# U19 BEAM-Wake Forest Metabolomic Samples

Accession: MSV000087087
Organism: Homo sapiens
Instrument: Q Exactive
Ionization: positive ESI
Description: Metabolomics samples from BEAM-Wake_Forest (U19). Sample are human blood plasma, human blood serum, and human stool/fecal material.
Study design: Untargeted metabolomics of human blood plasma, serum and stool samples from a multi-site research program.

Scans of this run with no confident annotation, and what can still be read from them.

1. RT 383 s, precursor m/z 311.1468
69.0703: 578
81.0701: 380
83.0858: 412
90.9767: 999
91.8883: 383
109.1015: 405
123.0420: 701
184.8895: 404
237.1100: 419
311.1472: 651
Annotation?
Tentative composition C14H24NaO6+. The call may need more than this one scan.
Fragment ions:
m/z 69.0703 C5H9+
m/z 81.0701 C6H9+
m/z 83.0858 C6H11+
m/z 109.1015 C8H13+
m/z 123.0420 C5H8NaO2+
m/z 237.1100 C11H18NaO4+ (loss of C3H6O2)
m/z 311.1472 C14H24NaO6+ precursor

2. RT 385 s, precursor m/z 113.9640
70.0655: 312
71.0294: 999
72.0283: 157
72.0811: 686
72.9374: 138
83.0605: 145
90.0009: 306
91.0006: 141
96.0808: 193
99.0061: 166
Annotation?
No formula scored well. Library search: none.

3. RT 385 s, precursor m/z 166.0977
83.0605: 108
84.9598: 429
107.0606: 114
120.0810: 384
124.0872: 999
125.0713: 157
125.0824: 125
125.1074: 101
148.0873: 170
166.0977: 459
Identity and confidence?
Likely formula C8H11N3O ([M+H]+, ion C8H12N3O+).
Fragment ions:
m/z 83.0605 C4H7N2+ (loss of C4H5NO)
m/z 107.0606 C6H7N2+ (loss of C2H5NO)
m/z 124.0872 C6H10N3+ (loss of C2H2O)
m/z 125.0713 C6H9N2O+ (loss of C2H3N)
m/z 148.0873 C8H10N3+ (loss of H2O)
m/z 166.0977 C8H12N3O+ precursor

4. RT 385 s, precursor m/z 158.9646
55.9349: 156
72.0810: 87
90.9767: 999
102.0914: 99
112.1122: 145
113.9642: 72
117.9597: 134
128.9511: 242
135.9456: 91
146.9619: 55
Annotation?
Likely inorganic or metal-containing ion.

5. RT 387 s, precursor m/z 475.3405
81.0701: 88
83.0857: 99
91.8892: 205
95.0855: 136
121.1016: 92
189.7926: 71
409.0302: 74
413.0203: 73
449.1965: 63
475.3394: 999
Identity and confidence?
Tentative composition C27H48NaO5+. Another ion of the same compound would help confirm this.

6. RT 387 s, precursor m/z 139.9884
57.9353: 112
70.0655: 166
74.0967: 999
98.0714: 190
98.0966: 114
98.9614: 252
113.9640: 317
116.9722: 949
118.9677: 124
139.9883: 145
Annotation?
Likely inorganic or metal-containing ion. A better scan would help confirm this.

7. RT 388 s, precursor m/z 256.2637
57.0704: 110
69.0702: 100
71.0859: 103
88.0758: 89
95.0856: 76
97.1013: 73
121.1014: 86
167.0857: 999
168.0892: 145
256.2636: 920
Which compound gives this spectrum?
Ion formula C16H34NO+; adduct and structure open.

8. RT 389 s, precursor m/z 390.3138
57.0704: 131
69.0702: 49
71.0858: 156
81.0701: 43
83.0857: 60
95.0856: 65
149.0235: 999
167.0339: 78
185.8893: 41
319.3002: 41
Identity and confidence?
Small ions: 95.0856 C7H11+, 83.0857 C6H11+, 71.0858 C5H11+, 57.0704 C4H9+. No formula scored well. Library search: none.

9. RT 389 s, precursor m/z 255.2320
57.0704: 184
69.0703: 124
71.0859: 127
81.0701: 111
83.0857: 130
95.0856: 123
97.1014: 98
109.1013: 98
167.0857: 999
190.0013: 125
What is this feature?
Ion formula C16H31O2+; adduct and structure open. Some main peaks are unassigned, so the spectrum may be mixed.

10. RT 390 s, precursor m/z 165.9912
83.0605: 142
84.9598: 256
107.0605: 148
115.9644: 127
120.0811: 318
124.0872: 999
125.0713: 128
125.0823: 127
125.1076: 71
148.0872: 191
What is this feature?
No formula scored well. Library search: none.

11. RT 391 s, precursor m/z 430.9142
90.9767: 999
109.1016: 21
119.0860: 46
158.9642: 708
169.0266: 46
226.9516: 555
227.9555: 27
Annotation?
Reads as salt cluster ion (C6H6O12Na7+).

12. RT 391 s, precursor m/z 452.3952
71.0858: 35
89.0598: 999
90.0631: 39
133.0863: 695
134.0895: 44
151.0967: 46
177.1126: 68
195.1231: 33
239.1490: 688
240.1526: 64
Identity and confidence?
Likely CCCCCCCCCCCCCCOCCOCCOCCOCCOCCO or a close isomer (C24H50O6, [M+NH4]+).
Fragment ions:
m/z 151.0967 C6H15O4+
m/z 239.1490 C10H23O6+
Structure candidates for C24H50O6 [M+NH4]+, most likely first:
CCCCCCCCCCCCCCOCCOCCOCCOCCOCCO (0.74)
not listed (0.26)

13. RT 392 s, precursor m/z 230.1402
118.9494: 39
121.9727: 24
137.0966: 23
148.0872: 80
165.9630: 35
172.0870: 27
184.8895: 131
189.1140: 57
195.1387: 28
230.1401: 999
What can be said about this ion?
Tentative composition C12H16N5+. A better scan would help confirm this.

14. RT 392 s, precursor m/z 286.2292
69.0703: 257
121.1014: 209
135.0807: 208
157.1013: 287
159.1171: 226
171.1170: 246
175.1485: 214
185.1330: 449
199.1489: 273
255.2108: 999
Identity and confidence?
Small ions: 171.1170 C13H15+, 159.1171 C12H15+, 157.1013 C12H13+, 121.1014 C9H13+, 69.0703 C5H9+. No formula scored well. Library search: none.

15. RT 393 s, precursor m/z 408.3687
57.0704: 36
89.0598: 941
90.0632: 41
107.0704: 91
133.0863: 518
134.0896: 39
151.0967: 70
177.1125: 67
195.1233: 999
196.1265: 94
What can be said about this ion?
Tentatively 2-[2-[2-(2-tetradecoxyethoxy)ethoxy]ethoxy]ethanol, CCCCCCCCCCCCCCOCCOCCOCCOCCO or a related isomer (C22H46O5, [M+NH4]+).
Fragment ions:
m/z 107.0704 C4H11O3+
m/z 151.0967 C6H15O4+
m/z 195.1233 C8H19O5+
Structure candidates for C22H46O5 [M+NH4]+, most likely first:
2-[2-[2-(2-tetradecoxyethoxy)ethoxy]ethoxy]ethanol, CCCCCCCCCCCCCCOCCOCCOCCOCCO (0.64)
not listed (0.36)

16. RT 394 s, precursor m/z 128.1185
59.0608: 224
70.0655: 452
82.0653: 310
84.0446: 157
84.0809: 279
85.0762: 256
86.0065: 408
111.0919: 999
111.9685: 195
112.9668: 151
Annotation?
Likely formula C6H13N3 ([M+H]+, ion C6H14N3+).
Fragment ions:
m/z 59.0608 C2H7N2+ (loss of C4H7N)
m/z 70.0655 C4H8N+ (loss of C2H6N2)
m/z 82.0653 C5H8N+ (loss of CH6N2)
m/z 84.0809 C5H10N+ (loss of CH4N2)
m/z 85.0762 C4H9N2+ (loss of C2H5N)
m/z 111.0919 C6H11N2+ (loss of NH3)

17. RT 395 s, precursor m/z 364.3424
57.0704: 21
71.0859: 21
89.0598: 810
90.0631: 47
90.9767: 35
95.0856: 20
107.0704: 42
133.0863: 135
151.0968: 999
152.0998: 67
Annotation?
Tentatively 2-[2-(2-tetradecoxyethoxy)ethoxy]ethanol, CCCCCCCCCCCCCCOCCOCCOCCO or a related isomer (C20H42O4, [M+NH4]+).
Fragment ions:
m/z 107.0704 C4H11O3+
m/z 151.0968 C6H15O4+
Structure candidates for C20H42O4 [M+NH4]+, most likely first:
2-[2-(2-tetradecoxyethoxy)ethoxy]ethanol, CCCCCCCCCCCCCCOCCOCCOCCO (0.52)
2-[2-(2-tetradecan-2-yloxyethoxy)ethoxy]ethanol, CCCCCCCCCCCCC(C)OCCOCCOCCO (0.05)
not listed (0.43)

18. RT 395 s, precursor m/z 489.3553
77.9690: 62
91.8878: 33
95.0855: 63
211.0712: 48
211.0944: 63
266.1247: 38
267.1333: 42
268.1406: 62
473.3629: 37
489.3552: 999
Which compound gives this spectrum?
Ion formula C28H50NaO5+; adduct and structure open. Another ion of the same compound would help confirm this.

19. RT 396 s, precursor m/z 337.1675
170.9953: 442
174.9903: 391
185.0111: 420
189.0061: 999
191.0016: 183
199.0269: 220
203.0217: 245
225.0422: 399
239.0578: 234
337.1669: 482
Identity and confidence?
Likely metal adduct ion.

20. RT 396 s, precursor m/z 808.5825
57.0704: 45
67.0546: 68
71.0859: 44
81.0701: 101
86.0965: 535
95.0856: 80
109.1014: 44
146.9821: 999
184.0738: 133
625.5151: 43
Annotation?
Likely formula C44H84NO8P ([M+Na]+, ion C44H84NNaO8P+).
Fragment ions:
m/z 57.0704 C4H9+
m/z 67.0546 C5H7+
m/z 71.0859 C5H11+
m/z 81.0701 C6H9+
m/z 86.0965 C5H12N+
m/z 95.0856 C7H11+
m/z 109.1014 C8H13+
m/z 146.9821 C2H5NaO4P+

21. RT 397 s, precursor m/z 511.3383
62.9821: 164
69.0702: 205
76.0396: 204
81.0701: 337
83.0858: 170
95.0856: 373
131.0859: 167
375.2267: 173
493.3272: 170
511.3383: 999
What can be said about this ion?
Neutral losses: H2O to 493.3272. Candidate ion formulas, none certain: C27H47N2O7+ (score 0.89, explains 86%). The first would be C27H46N2O7 as [M+H]+. Assuming C27H47N2O7+: peaks explained: 493.3272 C27H45N2O6+, 131.0859 C10H11+, 95.0856 C7H11+, 83.0858 C6H11+, 81.0701 C6H9+, 76.0396 C2H6NO2+, 69.0702 C5H9+. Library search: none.

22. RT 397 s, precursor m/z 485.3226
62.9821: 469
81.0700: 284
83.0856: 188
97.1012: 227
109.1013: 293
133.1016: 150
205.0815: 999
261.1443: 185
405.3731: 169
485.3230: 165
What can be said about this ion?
Small ions: 133.1016 C10H13+, 109.1013 C8H13+, 97.1012 C7H13+, 83.0856 C6H11+, 81.0700 C6H9+. No formula scored well. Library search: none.

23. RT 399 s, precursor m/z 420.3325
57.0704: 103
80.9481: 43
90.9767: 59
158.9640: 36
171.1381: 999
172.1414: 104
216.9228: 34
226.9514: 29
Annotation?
Likely Triethylene glycol bis(2-ethylhexanoate), CCCCC(CC)C(=O)OCCOCCOCCOC(=O)C(CC)CCCC (C22H42O6, [M+NH4]+).
Fragment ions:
m/z 57.0704 C4H9+ (*CCCC)
m/z 171.1381 C10H19O2+ (*CCOC(=O)C(CC)CCCC)
Structure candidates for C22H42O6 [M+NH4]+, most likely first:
Triethylene glycol bis(2-ethylhexanoate), CCCCC(CC)C(=O)OCCOCCOCCOC(=O)C(CC)CCCC (0.75)
not listed (0.25)

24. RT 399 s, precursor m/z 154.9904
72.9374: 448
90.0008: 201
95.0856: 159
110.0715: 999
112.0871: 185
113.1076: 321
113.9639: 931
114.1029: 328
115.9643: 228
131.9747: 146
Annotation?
Reads as iron adduct ion (FeC4H7N2O+).

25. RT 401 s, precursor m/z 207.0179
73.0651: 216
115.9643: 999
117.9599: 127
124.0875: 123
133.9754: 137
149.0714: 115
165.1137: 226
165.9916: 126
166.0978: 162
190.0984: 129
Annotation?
No formula scored well. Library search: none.

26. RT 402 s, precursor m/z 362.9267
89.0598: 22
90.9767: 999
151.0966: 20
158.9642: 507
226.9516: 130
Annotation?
Reads as salt cluster ion (C5H5O10Na6+).

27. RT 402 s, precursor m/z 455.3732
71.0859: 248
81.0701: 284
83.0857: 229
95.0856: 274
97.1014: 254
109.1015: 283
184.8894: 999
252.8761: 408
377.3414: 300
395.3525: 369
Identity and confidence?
Neutral losses: C2H4O2 to 395.3525. Small ions: 109.1015 C8H13+, 97.1014 C7H13+, 95.0856 C7H11+, 83.0857 C6H11+, 81.0701 C6H9+, 71.0859 C5H11+. No formula scored well. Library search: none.

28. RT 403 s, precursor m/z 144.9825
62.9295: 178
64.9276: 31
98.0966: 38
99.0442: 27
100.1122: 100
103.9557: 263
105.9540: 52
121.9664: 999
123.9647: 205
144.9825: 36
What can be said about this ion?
Likely inorganic or metal-containing ion.

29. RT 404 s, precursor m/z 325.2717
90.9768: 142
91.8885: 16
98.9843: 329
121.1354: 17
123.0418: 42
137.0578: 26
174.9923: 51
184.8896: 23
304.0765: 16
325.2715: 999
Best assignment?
Ion formula C18H38NaO3+; adduct and structure open. Another ion of the same compound would help confirm this.

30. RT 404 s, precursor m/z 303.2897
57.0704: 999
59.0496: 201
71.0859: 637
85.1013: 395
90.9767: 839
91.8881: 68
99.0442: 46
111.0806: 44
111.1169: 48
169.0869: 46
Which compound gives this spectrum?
Tentatively 1-(1-dodecoxypropan-2-yloxy)propan-2-ol, CCCCCCCCCCCCOCC(C)OCC(C)O or a related isomer (C18H38O3, [M+H]+).
Fragment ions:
m/z 57.0704 C4H9+
m/z 59.0496 C3H7O+
m/z 71.0859 C5H11+
m/z 85.1013 C6H13+
m/z 111.0806 C7H11O+
m/z 111.1169 C8H15+
Structure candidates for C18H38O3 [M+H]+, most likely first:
1-(1-dodecoxypropan-2-yloxy)propan-2-ol, CCCCCCCCCCCCOCC(C)OCC(C)O (0.52)
2-(2-dodecoxypropoxy)propan-1-ol, CCCCCCCCCCCCOC(C)COC(C)CO (0.08)
2-(2-tetradecoxyethoxy)ethanol, CCCCCCCCCCCCCCOCCOCCO (0.03)
not listed (0.37)
